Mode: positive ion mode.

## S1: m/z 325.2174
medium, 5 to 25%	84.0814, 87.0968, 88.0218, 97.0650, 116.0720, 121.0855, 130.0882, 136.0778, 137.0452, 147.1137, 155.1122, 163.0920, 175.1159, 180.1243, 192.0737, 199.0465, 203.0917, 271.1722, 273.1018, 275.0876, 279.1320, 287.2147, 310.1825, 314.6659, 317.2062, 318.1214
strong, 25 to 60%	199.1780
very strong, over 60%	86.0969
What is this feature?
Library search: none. No confident formula. Fragments with one fitting formula: 121.0855 C5H13O3+, 86.0969 C5H12N+, 84.0814 C5H10N+. Elutes at 2.7 min.

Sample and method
Species: Mus musculus
MS platform: maXis
Antibiotics: none
Extract: ethanol-water (9:1)
Method: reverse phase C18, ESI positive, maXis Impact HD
Strain: C57Bl/6
Time: 11 months
Material: feces
Treatment: high-fat diet
Health: Colon, NASH, obese
Title: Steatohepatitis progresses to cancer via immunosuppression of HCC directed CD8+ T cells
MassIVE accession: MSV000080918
